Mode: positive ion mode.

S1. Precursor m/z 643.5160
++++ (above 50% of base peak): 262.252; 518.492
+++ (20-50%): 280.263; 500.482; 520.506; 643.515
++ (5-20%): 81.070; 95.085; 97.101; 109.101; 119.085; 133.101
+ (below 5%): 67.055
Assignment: Likely formula C36H71N2O5P ([M+H]+, ion C36H72N2O5P+). Retention 1026 s.
Ranked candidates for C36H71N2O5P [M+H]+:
CCCCCCCCCC=CCCC=CC(O)C(COP(=O)(O)CCN)NC(=O)CCCCCCCCCCCCCCC, p=0.57
other, p=0.43
Annotated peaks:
643.515: C36H72N2O5P+ (precursor)
520.506: C34H66NO2+
518.492: C34H64NO2+
500.482: C34H62NO+
280.263: C18H34NO+
262.252: C18H32N+
133.101: C10H13+
119.085: C9H11+
109.101: C8H13+
97.101: C7H13+
95.085: C7H11+
81.070: C6H9+

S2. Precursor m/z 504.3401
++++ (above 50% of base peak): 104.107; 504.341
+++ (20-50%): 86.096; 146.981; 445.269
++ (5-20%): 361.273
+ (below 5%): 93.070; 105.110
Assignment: Tentatively the lipid LPC O-16:0 (C24H52NO6P, [M+Na]+). Retention 791 s.
Annotated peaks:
504.341: C24H52NNaO6P+ (precursor)
445.269: C21H43NaO6P+
361.273: C23H37O3+
146.981: C2H5NaO4P+
104.107: C5H14NO+
86.096: C5H12N+

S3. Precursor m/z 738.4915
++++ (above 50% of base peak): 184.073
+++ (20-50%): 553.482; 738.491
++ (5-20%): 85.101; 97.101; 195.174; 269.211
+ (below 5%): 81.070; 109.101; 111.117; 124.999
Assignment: By mass alone: 97.101 C7H13+, 85.101 C6H13+. Tentative formulas, best first: C44H68NO8+ (score 0.41, explains 94%). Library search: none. Retention 1030 s.

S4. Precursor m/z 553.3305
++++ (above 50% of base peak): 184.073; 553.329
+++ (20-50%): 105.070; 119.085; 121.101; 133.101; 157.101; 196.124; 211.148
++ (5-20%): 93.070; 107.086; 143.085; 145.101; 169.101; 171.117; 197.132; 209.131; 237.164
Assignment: By mass alone: 171.117 C13H15+, 169.101 C13H13+, 157.101 C12H13+, 145.101 C11H13+, 143.085 C11H11+, 133.101 C10H13+, 121.101 C9H13+, 119.085 C9H11+, 107.086 C8H11+, 105.070 C8H9+, 93.070 C7H9+. Tentative formulas, best first: C37H45O4+ (score 0.47, explains 100%); C25H49N2O11+ (score 0.40, explains 100%). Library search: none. Retention 926 s.

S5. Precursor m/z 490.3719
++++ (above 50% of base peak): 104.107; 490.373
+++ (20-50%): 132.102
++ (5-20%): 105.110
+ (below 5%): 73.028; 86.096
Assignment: [M+H]+ of C26H51NO7; probably LDGCC 16:0, CCCCCCCCCCCCCCCC(=O)OCC(O)COC(OCC[N+](C)(C)C)C(=O)[O-] or a near isomer. Retention 841 s.
Ranked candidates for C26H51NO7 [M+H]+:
LDGCC 16:0, CCCCCCCCCCCCCCCC(=O)OCC(O)COC(OCC[N+](C)(C)C)C(=O)[O-], p=0.84
other, p=0.16
Annotated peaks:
490.373: C26H52NO7+ (precursor)
132.102: C6H14NO2+
104.107: C5H14NO+
86.096: C5H12N+

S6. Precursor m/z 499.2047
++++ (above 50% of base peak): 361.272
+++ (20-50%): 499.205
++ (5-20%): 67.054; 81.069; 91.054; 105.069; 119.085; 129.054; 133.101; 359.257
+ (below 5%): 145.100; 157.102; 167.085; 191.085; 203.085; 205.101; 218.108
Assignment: By mass alone: 133.101 C10H13+, 119.085 C9H11+, 105.069 C8H9+, 91.054 C7H7+, 81.069 C6H9+, 67.054 C5H7+. Commonly read as 91.054 (benzyl or tropylium), though other structures fit. No confident formula. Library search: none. Retention 708 s.

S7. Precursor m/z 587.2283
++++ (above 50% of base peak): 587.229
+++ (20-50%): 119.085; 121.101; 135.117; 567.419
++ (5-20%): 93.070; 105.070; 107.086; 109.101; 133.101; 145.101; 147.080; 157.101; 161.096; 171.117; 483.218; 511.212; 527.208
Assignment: Tentative composition C35H31N4O5+. A better scan would help confirm this. Retention 1020 s.
Ranked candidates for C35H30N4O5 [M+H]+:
C=CC1=C(C)c2cc3[nH]c(c(C=CC(=O)O)c3C)c3c4nc(cc5[nH]c(cc1n2)c(C)c5C=C)C(C)=C4C(=O)C3C(=O)OC, p=0.23
other, p=0.77
Annotated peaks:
587.229: C35H31N4O5+ (precursor)
527.208: C33H27N4O3+
511.212: C33H27N4O2+
171.117: C13H15+
161.096: C11H13O+
157.101: C12H13+
147.080: C10H11O+
145.101: C11H13+
135.117: C10H15+
133.101: C10H13+
121.101: C9H13+
119.085: C9H11+
109.101: C8H13+
107.086: C8H11+
105.070: C8H9+
93.070: C7H9+

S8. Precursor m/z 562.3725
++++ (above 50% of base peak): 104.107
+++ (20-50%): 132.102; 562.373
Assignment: [M+H]+ of C32H51NO7; a weak lead is LDGCC 22:6, CCC=CCC=CCC=CCC=CCC=CCC=CCCC(=O)OCC(O)COC(OCC[N+](C)(C)C)C(=O)[O-] or something close to it. Likely class: Glycerolipids. Retention 805 s.
Ranked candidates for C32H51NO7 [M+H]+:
LDGCC 22:6, CCC=CCC=CCC=CCC=CCC=CCC=CCCC(=O)OCC(O)COC(OCC[N+](C)(C)C)C(=O)[O-], p=0.66
CCC=CCC=CCC=CCC=CCC=CCC=CCCC(=O)OC(CO)COC(OCC[N+](C)(C)C)C(=O)[O-] (in silico), p=0.03
other, p=0.31
Annotated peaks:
562.373: C32H52NO7+ (precursor)
132.102: C6H14NO2+
104.107: C5H14NO+

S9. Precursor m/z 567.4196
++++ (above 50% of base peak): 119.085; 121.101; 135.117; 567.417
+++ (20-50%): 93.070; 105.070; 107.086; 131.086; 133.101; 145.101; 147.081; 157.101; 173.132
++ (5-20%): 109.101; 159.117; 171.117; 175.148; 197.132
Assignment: Tentative composition C40H55O2+. Likely class: Prenol lipids. Retention 1020 s.
Ranked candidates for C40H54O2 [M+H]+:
Eschscholtzxanthin, CC(C=CC=CC(C)=CC=CC(C)=CC=C1C(C)=CC(O)CC1(C)C)=CC=CC(C)=CC=C1C(C)=CC(O)CC1(C)C, p=0.21
CC(C=CC=C(C)C=CC1C(C)=CC=CC1(C)C)=CC=CC=C(C)C=CC=C(C)C(=O)CC1=C(C)CC(O)CC1(C)C (in silico), p=0.03
other, p=0.76
Annotated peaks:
567.417: C40H55O2+ (precursor)
197.132: C15H17+
175.148: C13H19+
173.132: C13H17+
171.117: C13H15+
159.117: C12H15+
157.101: C12H13+
147.081: C10H11O+
145.101: C11H13+
135.117: C10H15+
133.101: C10H13+
131.086: C10H11+
121.101: C9H13+
119.085: C9H11+
109.101: C8H13+
107.086: C8H11+
105.070: C8H9+
93.070: C7H9+

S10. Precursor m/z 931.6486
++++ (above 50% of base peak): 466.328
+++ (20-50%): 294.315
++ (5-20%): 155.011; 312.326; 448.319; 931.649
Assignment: Tentative composition C46H97N2O12P2+. Retention 873 s.
Annotated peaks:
931.649: C46H97N2O12P2+ (precursor)
312.326: C20H42NO+
294.315: C20H40N+
155.011: C3H8O5P+

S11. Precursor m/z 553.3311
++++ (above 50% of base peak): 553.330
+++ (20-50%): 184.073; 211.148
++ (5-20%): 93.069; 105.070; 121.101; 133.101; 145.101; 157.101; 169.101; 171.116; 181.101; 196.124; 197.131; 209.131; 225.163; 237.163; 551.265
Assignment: By mass alone: 171.116 C13H15+, 169.101 C13H13+, 157.101 C12H13+, 145.101 C11H13+, 133.101 C10H13+, 121.101 C9H13+, 105.070 C8H9+, 93.069 C7H9+. Tentative formulas, best first: C37H45O4+ (score 0.14, explains 95%). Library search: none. Retention 957 s.

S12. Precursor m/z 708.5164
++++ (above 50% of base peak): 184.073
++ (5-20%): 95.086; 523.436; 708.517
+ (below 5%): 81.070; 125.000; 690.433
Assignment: Tentative composition C37H75NO9P+. Likely class: Glycerophospholipids. Retention 1004 s.
Ranked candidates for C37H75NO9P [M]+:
CCCCCCCCCCCCCCCC(=O)OCC(COP(=O)(O)OCC[N+](C)(C)C)OC(=O)CCCCCCCCCCCOC, p=0.09
other, p=0.91
Annotated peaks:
708.517: C37H75NO9P+ (precursor)
523.436: C32H59O5+
95.086: C7H11+

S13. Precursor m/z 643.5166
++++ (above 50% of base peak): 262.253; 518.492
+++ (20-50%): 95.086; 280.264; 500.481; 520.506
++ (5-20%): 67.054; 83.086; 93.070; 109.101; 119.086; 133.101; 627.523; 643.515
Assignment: Likely formula C36H71N2O5P ([M+H]+, ion C36H72N2O5P+). Retention 951 s.
Ranked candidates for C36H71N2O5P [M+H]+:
CCCCCCCCCC=CCCC=CC(O)C(COP(=O)(O)CCN)NC(=O)CCCCCCCCCCCCCCC, p=0.57
other, p=0.43
Annotated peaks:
643.515: C36H72N2O5P+ (precursor)
520.506: C34H66NO2+
518.492: C34H64NO2+
500.481: C34H62NO+
280.264: C18H34NO+
262.253: C18H32N+
133.101: C10H13+
119.086: C9H11+
109.101: C8H13+
95.086: C7H11+
93.070: C7H9+
83.086: C6H11+
67.054: C5H7+

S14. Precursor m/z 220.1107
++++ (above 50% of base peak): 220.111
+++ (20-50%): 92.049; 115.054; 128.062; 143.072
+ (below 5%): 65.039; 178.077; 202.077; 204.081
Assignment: Likely N-phenyl-2H-naphthalen-1-imine, C1=Cc2ccccc2C(=Nc2ccccc2)C1 (C16H13N, [M+H]+). Likely class: Naphthalenes. Retention 770 s.
Ranked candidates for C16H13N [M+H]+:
N-phenyl-2H-naphthalen-1-imine, C1=Cc2ccccc2C(=Nc2ccccc2)C1, p=0.72
N-phenyl-1H-naphthalen-2-imine, C1=Cc2ccccc2CC1=Nc1ccccc1, p=0.06
other, p=0.22
Annotated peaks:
220.111: C16H14N+ (precursor)
204.081: C15H10N+
143.072: C10H9N+•
128.062: C10H8+•
115.054: C9H7+
92.049: C6H6N+
65.039: C5H5+

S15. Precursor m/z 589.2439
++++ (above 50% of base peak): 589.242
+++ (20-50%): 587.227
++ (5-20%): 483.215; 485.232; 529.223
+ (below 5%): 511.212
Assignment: Tentative composition C35H33N4O5+. Retention 1005 s.
Ranked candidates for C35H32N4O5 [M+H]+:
C=Cc1c(C)c2cc3nc(c4c5[nH]c(cc6nc(cc1[nH]2)C(C)=C6CC)c(C)c5C(=O)C4C(=O)OC)C(C=CC(=O)O)=C3C, p=0.43
other, p=0.57
Annotated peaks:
589.242: C35H33N4O5+ (precursor)
529.223: C33H29N4O3+
511.212: C33H27N4O2+

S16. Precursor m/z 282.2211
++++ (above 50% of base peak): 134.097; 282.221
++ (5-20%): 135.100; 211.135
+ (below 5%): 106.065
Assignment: [M+H]+ of C20H27N; best candidate, uncertain: N-phenyl-4-(2,4,4-trimethylpentan-2-yl)aniline, CC(C)(C)CC(C)(C)c1ccc(Nc2ccccc2)cc1. Likely class: Benzene and substituted derivatives. Retention 988 s.
Ranked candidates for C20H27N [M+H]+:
N-phenyl-4-(2,4,4-trimethylpentan-2-yl)aniline, CC(C)(C)CC(C)(C)c1ccc(Nc2ccccc2)cc1, p=0.58
DBDPA, CC(C)(C)c1ccc(Nc2ccc(C(C)(C)C)cc2)cc1, p=0.10
4-(2-methylheptan-2-yl)-N-phenylaniline, CCCCCC(C)(C)c1ccc(Nc2ccccc2)cc1, p=0.06
other, p=0.26
Annotated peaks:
282.221: C20H28N+ (precursor)
211.135: C15H17N+•
134.097: C9H12N+

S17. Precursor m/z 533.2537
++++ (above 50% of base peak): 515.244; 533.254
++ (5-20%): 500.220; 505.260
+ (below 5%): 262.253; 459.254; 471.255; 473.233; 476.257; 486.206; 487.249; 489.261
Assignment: Likely formula C33H32N4O3 ([M+H]+, ion C33H33N4O3+). Likely class: Tetrapyrroles and derivatives. Retention 1004 s.
Annotated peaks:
533.254: C33H33N4O3+ (precursor)
515.244: C33H31N4O2+
505.260: C32H33N4O2+
500.220: C32H28N4O2+•
487.249: C32H31N4O+
471.255: C32H31N4+

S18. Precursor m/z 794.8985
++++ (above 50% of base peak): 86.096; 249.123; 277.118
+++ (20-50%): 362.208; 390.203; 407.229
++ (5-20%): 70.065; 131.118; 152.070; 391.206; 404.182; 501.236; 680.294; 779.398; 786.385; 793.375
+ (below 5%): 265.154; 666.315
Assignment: By mass alone: 131.118 C6H15N2O+, 86.096 C5H12N+, 70.065 C4H8N+. Commonly read as 86.096 (leucine or isoleucine immonium), 70.065 (proline immonium), though other structures fit. No confident formula. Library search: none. Retention 570 s.

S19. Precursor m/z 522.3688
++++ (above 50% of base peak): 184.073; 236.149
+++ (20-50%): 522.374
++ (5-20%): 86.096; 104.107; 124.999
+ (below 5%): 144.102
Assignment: By mass alone: 104.107 C5H14NO+, 86.096 C5H12N+. No confident formula. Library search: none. Retention 776 s.

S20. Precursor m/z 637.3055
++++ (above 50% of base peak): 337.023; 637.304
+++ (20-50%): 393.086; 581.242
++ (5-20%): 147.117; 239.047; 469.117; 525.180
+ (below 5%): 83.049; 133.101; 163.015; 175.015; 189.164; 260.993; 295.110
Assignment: [M+H]+ of C33H50O8P2; best candidate, uncertain: CC(C)(C)c1ccc(OP2(=O)OCC3(CO2)COP(=O)(Oc2ccc(C(C)(C)C)cc2C(C)(C)C)OC3)c(C(C)(C)C)c1. Retention 988 s.
Ranked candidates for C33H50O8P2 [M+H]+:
CC(C)(C)c1ccc(OP2(=O)OCC3(CO2)COP(=O)(Oc2ccc(C(C)(C)C)cc2C(C)(C)C)OC3)c(C(C)(C)C)c1, p=0.64
other, p=0.36
Annotated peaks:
637.304: C33H51O8P2+ (precursor)
581.242: C29H43O8P2+
525.180: C25H35O8P2+
469.117: C21H27O8P2+
393.086: C15H23O8P2+
189.164: C14H21+
163.015: C5H8O4P+
147.117: C11H15+
83.049: C5H7O+

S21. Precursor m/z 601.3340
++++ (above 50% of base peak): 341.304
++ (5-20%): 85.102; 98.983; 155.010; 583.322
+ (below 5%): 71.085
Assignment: Probably LPI 18:0, C27H53O12P, as [M+H]+. Retention 774 s.
Annotated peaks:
583.322: C27H52O11P+
341.304: C21H41O3+
155.010: C3H8O5P+
98.983: H4O4P+
85.102: C6H13+

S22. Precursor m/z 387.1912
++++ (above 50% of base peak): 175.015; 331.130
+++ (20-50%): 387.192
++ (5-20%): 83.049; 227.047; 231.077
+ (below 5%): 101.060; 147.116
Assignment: Tentative composition C21H27N2O5+. Retention 655 s.

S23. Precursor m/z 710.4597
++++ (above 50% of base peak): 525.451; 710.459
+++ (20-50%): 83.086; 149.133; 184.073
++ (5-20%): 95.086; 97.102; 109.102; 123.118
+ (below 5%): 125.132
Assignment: Tentatively the lipid PS 29:0;O (C35H68NO11P, [M+H]+). Retention 958 s.
Annotated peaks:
710.459: C35H69NO11P+ (precursor)
525.451: C32H61O5+
149.133: C11H17+
125.132: C9H17+
109.102: C8H13+
97.102: C7H13+
95.086: C7H11+
83.086: C6H11+

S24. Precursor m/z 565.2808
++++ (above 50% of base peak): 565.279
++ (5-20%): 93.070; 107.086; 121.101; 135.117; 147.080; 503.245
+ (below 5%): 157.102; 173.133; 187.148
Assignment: By mass alone: 173.133 C13H17+, 135.117 C10H15+, 121.101 C9H13+, 107.086 C8H11+, 93.070 C7H9+. No confident formula. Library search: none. Retention 1039 s.

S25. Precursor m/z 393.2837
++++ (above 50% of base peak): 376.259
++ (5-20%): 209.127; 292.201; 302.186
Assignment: [M+NH4]+ of C21H33N3O3; best candidate, uncertain: CC(C)(C)C(=O)Nc1cc(NC(=O)C(C)(C)C)cc(NC(=O)C(C)(C)C)c1. Likely class: Benzene and substituted derivatives. Retention 620 s.
Ranked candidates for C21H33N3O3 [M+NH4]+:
CC(C)(C)C(=O)Nc1cc(NC(=O)C(C)(C)C)cc(NC(=O)C(C)(C)C)c1, p=0.65
N-[3,5-bis(2-methylbutanoylamino)phenyl]-2-methylbutanamide, CCC(C)C(=O)Nc1cc(NC(=O)C(C)CC)cc(NC(=O)C(C)CC)c1, p=0.05
other, p=0.30
Annotated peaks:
376.259: C21H34N3O3+
302.186: C19H26O3+•
292.201: C16H26N3O2+
209.127: C11H17N2O2+

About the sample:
Source: Orbicella faveolata
Mass spectrometer: impact II
Preparation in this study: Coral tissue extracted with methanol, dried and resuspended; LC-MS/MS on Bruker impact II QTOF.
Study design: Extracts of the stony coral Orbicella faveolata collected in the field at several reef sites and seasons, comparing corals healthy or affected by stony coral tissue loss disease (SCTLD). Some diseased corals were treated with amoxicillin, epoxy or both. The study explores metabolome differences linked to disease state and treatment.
Setting: ECA
Material: coral tissue extract
Time: Summer
Treatment: amoxicillin
Dataset: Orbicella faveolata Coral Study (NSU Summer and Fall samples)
